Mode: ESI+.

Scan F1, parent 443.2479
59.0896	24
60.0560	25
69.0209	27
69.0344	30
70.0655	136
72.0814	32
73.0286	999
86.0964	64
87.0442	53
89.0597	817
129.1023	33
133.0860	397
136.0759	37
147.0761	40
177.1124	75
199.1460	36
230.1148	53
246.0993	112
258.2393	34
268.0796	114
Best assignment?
By mass alone: 133.0860 C6H13O3+, 89.0597 C4H9O2+, 87.0442 C4H7O2+, 86.0964 C5H12N+, 73.0286 C3H5O2+, 70.0655 C4H8N+. Often a marker: 133.0860 (polyethylene glycol unit), 89.0597 (polyethylene glycol unit); isomers are possible. No confident formula. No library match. Retention time: 52 s.

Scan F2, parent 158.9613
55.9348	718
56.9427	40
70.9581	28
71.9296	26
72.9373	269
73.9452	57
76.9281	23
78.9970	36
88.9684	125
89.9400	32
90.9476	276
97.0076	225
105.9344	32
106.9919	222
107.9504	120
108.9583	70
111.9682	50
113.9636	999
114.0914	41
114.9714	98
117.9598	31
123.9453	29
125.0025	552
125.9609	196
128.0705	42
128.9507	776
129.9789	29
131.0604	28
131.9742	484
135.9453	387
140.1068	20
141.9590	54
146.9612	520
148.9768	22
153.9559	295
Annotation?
Reads as inorganic or metal-containing ion. Retention time: 53 s.

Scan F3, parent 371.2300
70.0655	46	C4H8N+
73.0287	130	C3H5O2+
87.0442	76	C4H7O2+
89.0597	999
133.0859	509
177.1126	124
246.0988	67
284.0446	104
302.0553	449
303.0586	48
320.0670	114
327.2034	72	C15H27N4O4+
330.0500	141
348.0616	152
371.2314	21	precursor
What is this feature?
Tentative composition C17H31N4O5+. This scan alone may not settle the call. Retention time: 53 s.

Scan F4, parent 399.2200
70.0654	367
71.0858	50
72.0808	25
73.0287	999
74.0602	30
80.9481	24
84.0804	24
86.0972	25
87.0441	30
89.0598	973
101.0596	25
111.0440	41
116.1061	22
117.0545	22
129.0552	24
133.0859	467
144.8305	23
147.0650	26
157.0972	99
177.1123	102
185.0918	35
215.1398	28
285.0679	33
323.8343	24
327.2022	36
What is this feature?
By mass alone: 157.0972 C7H13N2O2+, 89.0598 C4H9O2+, 73.0287 C3H5O2+, 70.0654 C4H8N+. Often a marker: 89.0598 (polyethylene glycol unit), 70.0654 (proline immonium); isomers are possible. No confident formula. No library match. Retention time: 55 s.

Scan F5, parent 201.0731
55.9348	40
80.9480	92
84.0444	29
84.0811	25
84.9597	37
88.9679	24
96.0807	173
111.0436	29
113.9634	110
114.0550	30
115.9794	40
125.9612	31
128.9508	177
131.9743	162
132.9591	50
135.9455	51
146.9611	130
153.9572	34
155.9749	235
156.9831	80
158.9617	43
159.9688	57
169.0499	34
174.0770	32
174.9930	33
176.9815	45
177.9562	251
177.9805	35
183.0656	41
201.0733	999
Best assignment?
Reads as inorganic or metal-containing ion. This scan alone may not settle the call. Retention time: 55 s.

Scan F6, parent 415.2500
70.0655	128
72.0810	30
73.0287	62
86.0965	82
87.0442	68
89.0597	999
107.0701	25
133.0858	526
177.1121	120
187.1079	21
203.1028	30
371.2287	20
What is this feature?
By mass alone: 89.0597 C4H9O2+, 87.0442 C4H7O2+, 86.0965 C5H12N+, 73.0287 C3H5O2+, 70.0655 C4H8N+. Often a marker: 89.0597 (polyethylene glycol unit); isomers are possible. No confident formula. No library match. Retention time: 56 s.

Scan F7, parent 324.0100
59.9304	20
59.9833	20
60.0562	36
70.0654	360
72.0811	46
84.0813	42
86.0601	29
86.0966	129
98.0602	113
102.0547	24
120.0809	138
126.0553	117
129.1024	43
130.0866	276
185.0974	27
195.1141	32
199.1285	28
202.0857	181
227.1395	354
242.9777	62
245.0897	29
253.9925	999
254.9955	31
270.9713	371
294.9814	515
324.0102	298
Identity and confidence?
By mass alone: 126.0553 C6H8NO2+, 120.0809 C8H10N+, 98.0602 C5H8NO+, 86.0966 C5H12N+, 70.0654 C4H8N+. Often a marker: 70.0654 (proline immonium); isomers are possible. No confident formula. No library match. Retention time: 59 s.

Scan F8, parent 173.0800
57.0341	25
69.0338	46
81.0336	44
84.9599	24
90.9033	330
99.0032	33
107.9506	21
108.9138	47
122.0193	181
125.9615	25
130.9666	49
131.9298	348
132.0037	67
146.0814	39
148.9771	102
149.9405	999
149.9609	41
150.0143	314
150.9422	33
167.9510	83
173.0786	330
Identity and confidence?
Tentative composition C8H13O4+. This scan alone may not settle the call. Some main peaks are unassigned, so the spectrum may be mixed. Retention time: 60 s.

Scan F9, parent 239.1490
73.0286	63	C3H5O2+
87.0441	31
89.0598	999	C4H9O2+ (piece *CCOCCO)
107.0703	43	C4H11O3+ (piece *OCCOCCO)
133.0860	378	C6H13O3+ (piece *CCOCCOCCO)
151.0965	27
177.1119	36
195.1228	101	C8H19O5+
210.1125	22
239.1486	55	precursor
Which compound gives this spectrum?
[M+H]+ of C10H22O6, probably pentaethylene glycol, OCCOCCOCCOCCOCCO. Class: Organooxygen compounds. Retention time: 61 s.
Structure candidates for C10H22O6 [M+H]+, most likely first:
  pentaethylene glycol, OCCOCCOCCOCCOCCO (87%)
  none of these (13%)

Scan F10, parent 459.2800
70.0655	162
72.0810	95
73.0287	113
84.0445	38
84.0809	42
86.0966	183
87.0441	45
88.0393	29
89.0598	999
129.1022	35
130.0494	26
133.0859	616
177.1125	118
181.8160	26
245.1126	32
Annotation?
By mass alone: 89.0598 C4H9O2+, 86.0966 C5H12N+, 73.0287 C3H5O2+, 72.0810 C4H10N+, 70.0655 C4H8N+. Often a marker: 89.0598 (polyethylene glycol unit), 86.0966 (leucine or isoleucine immonium), 70.0655 (proline immonium); isomers are possible. Ranked ion formulas (unconfirmed): C21H39N4O7+ 0.15. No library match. Retention time: 62 s.

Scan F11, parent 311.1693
60.0560	140
70.0654	99
72.0810	25
73.0287	883	C3H5O2+
84.0443	24
84.0810	58
86.0966	61
89.0598	999	C4H9O2+
117.0547	21
120.0807	27
129.1016	26
133.0859	495	C6H13O3+
136.0758	35
177.1121	79	C8H17O4+
195.1229	22
239.1495	79	C10H23O6+
252.9794	141
283.1743	91	C12H27O7+
Which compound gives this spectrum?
[M+H]+ of C13H26O8; best candidate, uncertain: O=COCCOCCOCCOCCOCCOCCO. Retention time: 62 s.
Structure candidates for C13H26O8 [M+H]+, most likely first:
  O=COCCOCCOCCOCCOCCOCCO (54%)
  O=C(O)CCOCCOCCOCCOCCOCCO (5%)
  none of these (41%)

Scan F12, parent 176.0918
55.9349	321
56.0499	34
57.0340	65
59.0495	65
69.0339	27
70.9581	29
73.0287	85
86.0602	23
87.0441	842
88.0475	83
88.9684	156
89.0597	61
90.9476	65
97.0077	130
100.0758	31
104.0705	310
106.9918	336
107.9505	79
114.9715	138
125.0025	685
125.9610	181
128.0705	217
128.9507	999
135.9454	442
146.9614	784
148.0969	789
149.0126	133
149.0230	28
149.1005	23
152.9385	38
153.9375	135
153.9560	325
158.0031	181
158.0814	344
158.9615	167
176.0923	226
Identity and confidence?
Tentative composition C7H14NO4+. Some main peaks are unassigned, so the spectrum may be mixed. Retention time: 62 s.

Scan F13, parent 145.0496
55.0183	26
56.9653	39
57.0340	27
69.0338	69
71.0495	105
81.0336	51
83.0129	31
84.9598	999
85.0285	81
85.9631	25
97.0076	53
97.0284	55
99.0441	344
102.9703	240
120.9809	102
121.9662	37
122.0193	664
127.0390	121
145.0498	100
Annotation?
Tentative composition C6H9O4+. Some main peaks are unassigned, so the spectrum may be mixed. Retention time: 63 s.

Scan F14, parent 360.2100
70.0655	40	C4H8N+
72.0811	40	C4H10N+
86.0965	999	C5H12N+
129.1022	21
133.0611	42	C4H9N2O3+
199.1804	411	C11H23N2O+
227.1758	141	C12H23N2O2+
247.1284	44	C10H19N2O5+
What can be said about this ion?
C16H30N3O6+; most likely C16H29N3O6 as [M+H]+. No structure assigned. This scan alone may not settle the call. Retention time: 63 s.

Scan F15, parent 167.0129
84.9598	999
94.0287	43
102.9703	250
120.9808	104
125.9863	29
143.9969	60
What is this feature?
Reads as inorganic or metal-containing ion. Retention time: 63 s.

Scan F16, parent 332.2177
70.0656	33
72.0810	143	C4H10N+
86.0965	999	C5H12N+
102.0549	70	C4H8NO2+
132.1024	38
149.0604	40
155.0824	51	C7H11N2O2+
173.0921	118	C7H13N2O3+
187.1078	84	C8H15N2O3+
199.1805	420	C11H23N2O+
201.0868	58	C8H13N2O4+
215.1035	45	C9H15N2O4+
219.1333	63	C9H19N2O4+
227.1753	122	C12H23N2O2+
Which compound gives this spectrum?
C15H30N3O5+; most likely C15H29N3O5 as [M+H]+. No structure assigned. Class: Polypeptides. Retention time: 63 s.
Structure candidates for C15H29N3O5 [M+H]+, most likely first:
  Ile-Ile-Ser, CCC(C)C(N)C(=O)NC(C(=O)NC(CO)C(=O)O)C(C)CC (9%)
  Ile-Leu-Ser, CCC(C)C(N)C(=O)NC(CC(C)C)C(=O)NC(CO)C(=O)O (8%)
  Leu-Ile-Ser, CCC(C)C(NC(=O)C(N)CC(C)C)C(=O)NC(CO)C(=O)O (7%)
  Leu-Leu-Ser, CC(C)CC(N)C(=O)NC(CC(C)C)C(=O)NC(CO)C(=O)O (5%)
  none of these (71%)

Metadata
Source given for the study: environmental samples
Instrument: Q Exactive
Study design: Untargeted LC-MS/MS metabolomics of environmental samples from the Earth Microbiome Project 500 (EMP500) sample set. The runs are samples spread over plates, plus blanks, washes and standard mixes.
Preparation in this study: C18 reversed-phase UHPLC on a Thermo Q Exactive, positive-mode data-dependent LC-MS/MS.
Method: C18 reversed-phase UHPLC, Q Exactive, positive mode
Project: EMP 500 Metabolomics
Tags: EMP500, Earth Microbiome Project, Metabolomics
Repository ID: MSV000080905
